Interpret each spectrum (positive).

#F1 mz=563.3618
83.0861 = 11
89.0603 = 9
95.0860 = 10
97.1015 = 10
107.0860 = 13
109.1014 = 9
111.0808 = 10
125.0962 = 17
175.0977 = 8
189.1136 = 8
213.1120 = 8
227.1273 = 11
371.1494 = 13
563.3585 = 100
Fragments with one fitting formula: 111.0808 C7H11O+, 109.1014 C8H13+, 107.0860 C8H11+, 97.1015 C7H13+, 95.0860 C7H11+, 89.0603 C4H9O2+, 83.0861 C6H11+. Often a marker: 89.0603 (polyethylene glycol unit); isomers are possible. Observed at 4.4 min.

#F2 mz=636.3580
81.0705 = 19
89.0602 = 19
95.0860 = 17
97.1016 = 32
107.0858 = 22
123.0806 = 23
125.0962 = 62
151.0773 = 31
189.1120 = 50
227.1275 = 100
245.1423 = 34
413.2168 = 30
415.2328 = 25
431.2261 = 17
Best ion formula, uncertain: C30H54NO13+. Confidence 0.88. Observed at 4.5 min.
Peaks:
- 415.2328 = C21H35O8+
- 413.2168 = C21H33O8+
- 245.1423 = C15H19NO2+•
- 227.1275 = C12H19O4+
- 189.1120 = C9H17O4+
- 107.0858 = C8H11+
- 97.1016 = C7H13+
- 95.0860 = C7H11+
- 89.0602 = C4H9O2+
- 81.0705 = C6H9+

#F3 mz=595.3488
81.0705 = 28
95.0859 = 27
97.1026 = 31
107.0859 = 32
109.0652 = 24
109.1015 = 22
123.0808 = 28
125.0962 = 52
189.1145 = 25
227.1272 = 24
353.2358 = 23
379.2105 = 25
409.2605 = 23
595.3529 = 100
Fragments with one fitting formula: 109.1015 C8H13+, 109.0652 C7H9O+, 107.0859 C8H11+, 95.0859 C7H11+, 81.0705 C6H9+. Observed at 4.5 min.

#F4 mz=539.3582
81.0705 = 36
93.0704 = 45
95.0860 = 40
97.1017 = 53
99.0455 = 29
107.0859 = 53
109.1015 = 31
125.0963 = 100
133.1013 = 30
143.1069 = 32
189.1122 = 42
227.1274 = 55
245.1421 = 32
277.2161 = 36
Best ion formula, uncertain: C30H51O8+. Confidence 0.88. Observed at 4.5 min.
Peaks:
- 277.2161 = C18H29O2+
- 227.1274 = C12H19O4+
- 189.1122 = C9H17O4+
- 143.1069 = C8H15O2+
- 133.1013 = C10H13+
- 109.1015 = C8H13+
- 107.0859 = C8H11+
- 97.1017 = C7H13+
- 95.0860 = C7H11+
- 93.0704 = C7H9+
- 81.0705 = C6H9+

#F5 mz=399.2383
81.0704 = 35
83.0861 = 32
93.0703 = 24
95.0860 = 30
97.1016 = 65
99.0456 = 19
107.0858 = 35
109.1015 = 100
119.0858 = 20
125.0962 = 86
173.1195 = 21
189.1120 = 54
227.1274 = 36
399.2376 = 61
Ion C21H35O7+, likely [M+H]+ of C21H34O7; structure open. Confidence 0.71. Observed at 4.5 min.
Peaks:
- 399.2376 = C21H35O7+ precursor
- 227.1274 = C12H19O4+
- 189.1120 = C9H17O4+
- 119.0858 = C9H11+
- 109.1015 = C8H13+
- 107.0858 = C8H11+
- 97.1016 = C7H13+
- 95.0860 = C7H11+
- 93.0703 = C7H9+
- 83.0861 = C6H11+
- 81.0704 = C6H9+

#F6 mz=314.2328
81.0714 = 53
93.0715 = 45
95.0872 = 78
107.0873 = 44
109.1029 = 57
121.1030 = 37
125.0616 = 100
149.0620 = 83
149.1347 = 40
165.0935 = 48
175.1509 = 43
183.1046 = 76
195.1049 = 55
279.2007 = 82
Best ion formula, uncertain: C17H32NO4+. This spectrum alone may not be enough to confirm it. Much of the strong signal is not assigned to this ion. Observed at 4.5 min.

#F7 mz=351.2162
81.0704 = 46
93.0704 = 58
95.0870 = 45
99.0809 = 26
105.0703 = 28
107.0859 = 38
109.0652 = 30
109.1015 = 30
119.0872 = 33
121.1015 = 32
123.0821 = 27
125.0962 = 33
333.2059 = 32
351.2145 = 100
Losses from the precursor: H2O to 333.2059. Fragments with one fitting formula: 109.1015 C8H13+, 109.0652 C7H9O+, 107.0859 C8H11+, 105.0703 C8H9+, 99.0809 C6H11O+, 93.0704 C7H9+, 81.0704 C6H9+. Observed at 4.5 min.

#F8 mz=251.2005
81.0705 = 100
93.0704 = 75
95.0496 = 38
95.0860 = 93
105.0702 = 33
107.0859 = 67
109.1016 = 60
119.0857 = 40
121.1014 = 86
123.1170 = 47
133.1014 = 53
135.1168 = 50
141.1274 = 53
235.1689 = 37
Ion formula C16H27O2+; adduct and structure open. A better scan would help confirm this. Confidence 0.98. Observed at 4.6 min.
Peaks:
- 235.1689 = C15H23O2+ (loss of CH4)
- 141.1274 = C9H17O+
- 135.1168 = C10H15+
- 133.1014 = C10H13+
- 123.1170 = C9H15+
- 119.0857 = C9H11+
- 109.1016 = C8H13+
- 107.0859 = C8H11+
- 105.0702 = C8H9+
- 95.0860 = C7H11+
- 95.0496 = C6H7O+
- 93.0704 = C7H9+
- 81.0705 = C6H9+

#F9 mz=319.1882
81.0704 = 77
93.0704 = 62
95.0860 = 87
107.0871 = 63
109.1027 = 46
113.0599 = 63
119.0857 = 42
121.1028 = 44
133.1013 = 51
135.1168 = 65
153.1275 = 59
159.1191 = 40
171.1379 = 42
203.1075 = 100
Fragments with one fitting formula: 171.1379 C10H19O2+, 153.1275 C10H17O+, 135.1168 C10H15+, 133.1013 C10H13+, 119.0857 C9H11+, 113.0599 C6H9O2+, 95.0860 C7H11+, 93.0704 C7H9+, 81.0704 C6H9+. Observed at 4.6 min.

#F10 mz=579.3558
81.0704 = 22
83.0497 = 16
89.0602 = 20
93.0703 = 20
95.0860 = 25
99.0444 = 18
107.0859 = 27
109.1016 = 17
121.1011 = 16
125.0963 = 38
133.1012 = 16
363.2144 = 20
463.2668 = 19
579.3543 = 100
Best ion formula, uncertain: C28H52NO11+. What was isolated is the M+1 isotope of that ion. Confidence 0.70. Observed at 4.6 min.

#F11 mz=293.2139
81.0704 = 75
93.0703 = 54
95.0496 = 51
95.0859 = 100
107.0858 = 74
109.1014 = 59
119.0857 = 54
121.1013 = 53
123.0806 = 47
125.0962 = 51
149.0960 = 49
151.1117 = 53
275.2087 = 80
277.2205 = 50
Fragments with one fitting formula: 93.0703 C7H9+, 81.0704 C6H9+. Observed at 4.6 min.

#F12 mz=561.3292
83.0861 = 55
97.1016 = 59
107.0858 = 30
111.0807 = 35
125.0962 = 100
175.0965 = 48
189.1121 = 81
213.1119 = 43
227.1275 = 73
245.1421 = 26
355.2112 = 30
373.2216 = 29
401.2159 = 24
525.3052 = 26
Best ion formula, uncertain: C28H49O11+. Observed at 4.6 min.
Peaks:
- 525.3052 = C28H45O9+ (loss of 2 H2O)
- 373.2216 = C19H33O7+
- 355.2112 = C19H31O6+
- 227.1275 = C12H19O4+
- 213.1119 = C11H17O4+
- 189.1121 = C9H17O4+
- 175.0965 = C8H15O4+
- 111.0807 = C7H11O+
- 107.0858 = C8H11+
- 97.1016 = C7H13+
- 83.0861 = C6H11+

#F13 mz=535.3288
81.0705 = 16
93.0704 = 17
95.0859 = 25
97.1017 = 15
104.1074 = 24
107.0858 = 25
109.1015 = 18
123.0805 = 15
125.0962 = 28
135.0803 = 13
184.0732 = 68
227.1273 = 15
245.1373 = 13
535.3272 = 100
Fragments with one fitting formula: 135.0803 C9H11O+, 109.1015 C8H13+, 107.0858 C8H11+, 104.1074 C5H14NO+, 97.1017 C7H13+, 95.0859 C7H11+, 93.0704 C7H9+, 81.0705 C6H9+. Often a marker: 104.1074 (choline); isomers are possible. Observed at 4.6 min.

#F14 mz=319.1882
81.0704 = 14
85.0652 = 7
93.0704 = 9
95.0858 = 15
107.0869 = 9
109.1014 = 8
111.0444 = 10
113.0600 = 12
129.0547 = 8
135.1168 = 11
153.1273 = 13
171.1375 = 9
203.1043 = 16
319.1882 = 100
Fragments with one fitting formula: 153.1273 C10H17O+, 135.1168 C10H15+, 129.0547 C6H9O3+, 113.0600 C6H9O2+, 111.0444 C6H7O2+, 109.1014 C8H13+, 95.0858 C7H11+, 93.0704 C7H9+, 85.0652 C5H9O+, 81.0704 C6H9+. Observed at 4.7 min.

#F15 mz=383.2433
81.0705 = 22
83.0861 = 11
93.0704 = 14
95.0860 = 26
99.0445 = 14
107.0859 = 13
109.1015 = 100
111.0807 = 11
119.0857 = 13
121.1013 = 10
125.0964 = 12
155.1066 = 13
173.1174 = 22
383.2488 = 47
Best ion formula, uncertain: C21H35O6+. Confidence 0.73. Observed at 4.7 min.
Peaks:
- 173.1174 = C9H17O3+
- 155.1066 = C9H15O2+
- 119.0857 = C9H11+
- 111.0807 = C7H11O+
- 109.1015 = C8H13+
- 107.0859 = C8H11+
- 99.0445 = C5H7O2+
- 95.0860 = C7H11+
- 93.0704 = C7H9+
- 83.0861 = C6H11+
- 81.0705 = C6H9+

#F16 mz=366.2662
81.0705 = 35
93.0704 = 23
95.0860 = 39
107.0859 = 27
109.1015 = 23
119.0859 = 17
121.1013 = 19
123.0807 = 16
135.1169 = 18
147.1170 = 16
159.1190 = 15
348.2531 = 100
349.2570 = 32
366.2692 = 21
Fragments with one fitting formula: 147.1170 C11H15+, 135.1169 C10H15+, 119.0859 C9H11+, 109.1015 C8H13+, 107.0859 C8H11+, 95.0860 C7H11+, 93.0704 C7H9+, 81.0705 C6H9+. Observed at 4.7 min.

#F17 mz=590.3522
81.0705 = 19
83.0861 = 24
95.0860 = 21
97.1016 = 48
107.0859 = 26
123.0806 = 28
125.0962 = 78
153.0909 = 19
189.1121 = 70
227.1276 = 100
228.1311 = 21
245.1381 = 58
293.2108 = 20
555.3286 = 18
Best ion formula, uncertain: C29H52NO11+. A better scan would help confirm this. Confidence 0.56. Observed at 4.7 min.
Peaks:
- 293.2108 = C18H29O3+
- 245.1381 = C12H21O5+
- 227.1276 = C12H19O4+
- 189.1121 = C9H17O4+
- 153.0909 = C9H13O2+
- 107.0859 = C8H11+
- 97.1016 = C7H13+
- 95.0860 = C7H11+
- 83.0861 = C6H11+
- 81.0705 = C6H9+

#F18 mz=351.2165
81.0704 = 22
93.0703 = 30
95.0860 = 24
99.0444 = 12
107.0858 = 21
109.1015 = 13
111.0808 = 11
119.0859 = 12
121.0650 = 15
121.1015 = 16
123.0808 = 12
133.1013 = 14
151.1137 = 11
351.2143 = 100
Tentative formulas, best first: C20H31O5+ (91% of fragment height). Under C20H31O5+: peaks explained: 133.1013 C10H13+, 121.0650 C8H9O+, 119.0859 C9H11+, 111.0808 C7H11O+, 109.1015 C8H13+, 107.0858 C8H11+, 99.0444 C5H7O2+, 95.0860 C7H11+, 93.0703 C7H9+, 81.0704 C6H9+. Observed at 4.7 min.

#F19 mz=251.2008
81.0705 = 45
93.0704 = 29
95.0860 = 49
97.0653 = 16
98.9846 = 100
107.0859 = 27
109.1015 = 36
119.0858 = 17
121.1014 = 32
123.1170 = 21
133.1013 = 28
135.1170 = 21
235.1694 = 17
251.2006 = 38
Ion formula C16H27O2+; adduct and structure open. Confidence 1.00. Observed at 4.7 min.
Peaks:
- 251.2006 = C16H27O2+ precursor
- 235.1694 = C15H23O2+ (loss of CH4)
- 135.1170 = C10H15+
- 133.1013 = C10H13+
- 123.1170 = C9H15+
- 119.0858 = C9H11+
- 109.1015 = C8H13+
- 107.0859 = C8H11+
- 97.0653 = C6H9O+
- 95.0860 = C7H11+
- 93.0704 = C7H9+
- 81.0705 = C6H9+

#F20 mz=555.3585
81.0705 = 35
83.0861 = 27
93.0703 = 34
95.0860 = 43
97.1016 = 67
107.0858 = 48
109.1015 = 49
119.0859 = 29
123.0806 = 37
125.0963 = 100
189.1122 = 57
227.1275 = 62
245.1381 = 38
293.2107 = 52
Fragments with one fitting formula: 119.0859 C9H11+, 109.1015 C8H13+, 107.0858 C8H11+, 97.1016 C7H13+, 95.0860 C7H11+, 93.0703 C7H9+, 83.0861 C6H11+, 81.0705 C6H9+. Observed at 4.7 min.

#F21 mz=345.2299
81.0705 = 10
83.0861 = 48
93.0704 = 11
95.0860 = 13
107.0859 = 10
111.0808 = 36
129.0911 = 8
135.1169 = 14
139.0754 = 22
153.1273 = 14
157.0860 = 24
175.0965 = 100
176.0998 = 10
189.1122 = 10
Fragments with one fitting formula: 153.1273 C10H17O+, 135.1169 C10H15+, 129.0911 C7H13O2+, 111.0808 C7H11O+, 107.0859 C8H11+, 95.0860 C7H11+, 93.0704 C7H9+, 83.0861 C6H11+, 81.0705 C6H9+. Observed at 4.7 min.

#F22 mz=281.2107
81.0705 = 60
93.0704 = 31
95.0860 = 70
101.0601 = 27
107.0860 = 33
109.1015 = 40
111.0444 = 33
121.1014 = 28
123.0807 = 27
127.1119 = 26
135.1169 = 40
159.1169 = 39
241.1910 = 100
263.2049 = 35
Ion formula C17H29O3+; adduct and structure open. Confidence 0.99. Observed at 4.8 min.
Peaks:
- 135.1169 = C10H15+
- 127.1119 = C8H15O+
- 111.0444 = C6H7O2+
- 109.1015 = C8H13+
- 107.0860 = C8H11+
- 101.0601 = C5H9O2+
- 95.0860 = C7H11+
- 93.0704 = C7H9+
- 81.0705 = C6H9+

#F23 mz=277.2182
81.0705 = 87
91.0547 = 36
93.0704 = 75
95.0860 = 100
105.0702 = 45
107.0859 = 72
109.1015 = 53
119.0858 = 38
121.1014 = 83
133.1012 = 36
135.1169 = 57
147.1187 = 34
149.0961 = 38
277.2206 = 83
Fragments with one fitting formula: 149.0961 C10H13O+, 135.1169 C10H15+, 133.1012 C10H13+, 119.0858 C9H11+, 109.1015 C8H13+, 107.0859 C8H11+, 105.0702 C8H9+, 95.0860 C7H11+, 93.0704 C7H9+, 91.0547 C7H7+, 81.0705 C6H9+. Often a marker: 91.0547 (benzyl or tropylium); isomers are possible. Observed at 4.8 min.

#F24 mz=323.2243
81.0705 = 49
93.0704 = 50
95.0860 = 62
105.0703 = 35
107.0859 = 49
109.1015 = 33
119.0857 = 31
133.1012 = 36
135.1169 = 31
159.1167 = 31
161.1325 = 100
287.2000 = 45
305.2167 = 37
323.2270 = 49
Tentative formulas, best first: C16H35O4S+ (86% of fragment height). Fragments with one fitting formula: 161.1325 C12H17+, 159.1167 C12H15+, 135.1169 C10H15+, 133.1012 C10H13+, 119.0857 C9H11+, 109.1015 C8H13+, 107.0859 C8H11+, 105.0703 C8H9+, 95.0860 C7H11+, 93.0704 C7H9+, 81.0705 C6H9+. Observed at 4.8 min.

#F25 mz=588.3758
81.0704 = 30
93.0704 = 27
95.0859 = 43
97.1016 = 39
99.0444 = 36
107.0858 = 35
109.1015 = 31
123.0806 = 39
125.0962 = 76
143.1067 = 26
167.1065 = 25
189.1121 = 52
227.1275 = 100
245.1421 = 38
Best ion formula, uncertain: C30H54NO10+. This spectrum alone may not be enough to confirm it. Confidence 0.65. Observed at 4.9 min.
Peaks:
- 245.1421 = C15H19NO2+•
- 227.1275 = C12H19O4+
- 189.1121 = C9H17O4+
- 167.1065 = C10H15O2+
- 143.1067 = C8H15O2+
- 109.1015 = C8H13+
- 107.0858 = C8H11+
- 99.0444 = C5H7O2+
- 97.1016 = C7H13+
- 95.0859 = C7H11+
- 93.0704 = C7H9+
- 81.0704 = C6H9+

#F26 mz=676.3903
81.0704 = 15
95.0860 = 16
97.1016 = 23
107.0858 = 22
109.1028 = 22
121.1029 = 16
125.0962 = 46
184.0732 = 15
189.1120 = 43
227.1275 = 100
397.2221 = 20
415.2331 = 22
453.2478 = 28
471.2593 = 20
Fragments with one fitting formula: 107.0858 C8H11+, 97.1016 C7H13+, 95.0860 C7H11+, 81.0704 C6H9+. Observed at 4.9 min.

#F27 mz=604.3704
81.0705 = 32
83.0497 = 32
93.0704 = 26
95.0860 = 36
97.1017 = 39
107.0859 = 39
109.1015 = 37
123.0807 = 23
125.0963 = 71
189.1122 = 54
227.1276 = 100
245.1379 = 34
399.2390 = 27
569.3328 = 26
Best ion formula, uncertain: C30H54NO11+. Observed at 5.0 min.
Peaks:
- 569.3328 = C30H49O10+ (loss of H2O + NH3)
- 399.2390 = C21H35O7+
- 245.1379 = C12H21O5+
- 227.1276 = C12H19O4+
- 189.1122 = C9H17O4+
- 109.1015 = C8H13+
- 107.0859 = C8H11+
- 97.1017 = C7H13+
- 95.0860 = C7H11+
- 93.0704 = C7H9+
- 83.0497 = C5H7O+
- 81.0705 = C6H9+

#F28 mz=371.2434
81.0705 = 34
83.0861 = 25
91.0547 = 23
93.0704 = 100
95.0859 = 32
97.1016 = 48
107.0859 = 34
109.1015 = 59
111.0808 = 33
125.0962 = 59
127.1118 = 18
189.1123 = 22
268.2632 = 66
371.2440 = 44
Ion C20H35O6+, likely [M+H]+ of C20H34O6; structure open. Confidence 0.79. Observed at 5.0 min.
Peaks:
- 371.2440 = C20H35O6+ precursor
- 189.1123 = C9H17O4+
- 127.1118 = C8H15O+
- 111.0808 = C7H11O+
- 109.1015 = C8H13+
- 107.0859 = C8H11+
- 97.1016 = C7H13+
- 95.0859 = C7H11+
- 93.0704 = C7H9+
- 91.0547 = C7H7+
- 83.0861 = C6H11+
- 81.0705 = C6H9+

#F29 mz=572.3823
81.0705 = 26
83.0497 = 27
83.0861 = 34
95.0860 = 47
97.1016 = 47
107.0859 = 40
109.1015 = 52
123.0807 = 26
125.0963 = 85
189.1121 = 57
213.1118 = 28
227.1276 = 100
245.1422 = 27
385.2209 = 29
Fragments with one fitting formula: 109.1015 C8H13+, 107.0859 C8H11+, 97.1016 C7H13+, 95.0860 C7H11+, 83.0861 C6H11+, 83.0497 C5H7O+, 81.0705 C6H9+. Observed at 5.0 min.

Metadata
Species named by the depositors: Bike
Instrument: Q Exactive
Preparation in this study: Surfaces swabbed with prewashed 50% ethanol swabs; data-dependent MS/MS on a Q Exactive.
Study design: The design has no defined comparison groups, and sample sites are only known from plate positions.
Setting: bike and helmet surfaces
Material: swab of bike, helmet or lock surface
Extract: 50% ethanol swab
Title: Wide MS Course Human Habitat Group 1
Repository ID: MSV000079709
